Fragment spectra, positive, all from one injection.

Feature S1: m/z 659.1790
MAIN PEAKS [>10%]	337.1463 [C12H26NaO9+] 497.1259 [C20H26NaO13+ (C6H10O5 lost)] 659.1779 [precursor]
OTHER PEAKS [<10%]	70.9636 75.0258 119.9933 337.1097 [C11H22NaO10+]
Interpretation: Best ion formula, uncertain: C26H36NaO18+. RT 177 s.

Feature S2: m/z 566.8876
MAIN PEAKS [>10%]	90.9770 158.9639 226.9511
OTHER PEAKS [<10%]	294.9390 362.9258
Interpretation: Reads as inorganic or metal-containing ion. RT 107 s.

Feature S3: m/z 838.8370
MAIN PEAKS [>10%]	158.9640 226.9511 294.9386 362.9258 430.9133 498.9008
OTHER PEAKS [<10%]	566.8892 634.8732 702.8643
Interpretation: Reads as salt cluster ion (C12H8O20F6Na11+). RT 107 s.

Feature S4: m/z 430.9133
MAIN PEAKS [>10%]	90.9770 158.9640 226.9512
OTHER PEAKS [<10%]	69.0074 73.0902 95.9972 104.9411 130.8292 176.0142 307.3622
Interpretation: Reads as salt cluster ion (C6H6O12Na7+). RT 109 s.

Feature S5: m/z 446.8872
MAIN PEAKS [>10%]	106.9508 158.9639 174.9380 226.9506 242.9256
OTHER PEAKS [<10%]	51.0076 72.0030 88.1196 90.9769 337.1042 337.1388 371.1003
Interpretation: Reads as inorganic or metal-containing ion. RT 108 s.

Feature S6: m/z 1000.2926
MAIN PEAKS [>10%]	137.0233 [C7H5O3+] 163.0388 [C9H7O3+] 299.0759 [C13H15O8+] 325.0912 [C15H17O8+]
OTHER PEAKS [<10%]	70.9074 82.8797 147.8848 181.0493 281.0652 307.0808 [C15H15O7+] 335.0778 337.0702 [C19H13O6+] 337.1072 [C20H17O5+] 453.3406 487.1416 515.2112 711.4995 745.9476
Interpretation: Best ion formula, uncertain: C43H54NO26+. RT 243 s.

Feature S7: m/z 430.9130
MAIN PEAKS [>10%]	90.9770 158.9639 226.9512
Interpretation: Reads as inorganic or metal-containing ion. RT 107 s.

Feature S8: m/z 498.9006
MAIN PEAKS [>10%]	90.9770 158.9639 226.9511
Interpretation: Reads as salt cluster ion (C7H3O10F6Na6+). RT 108 s.

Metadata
Source: Siderasis fuscata
Instrument: Orbitrap Fusion
This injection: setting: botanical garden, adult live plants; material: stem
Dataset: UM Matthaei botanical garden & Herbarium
Keywords: Plant peptides
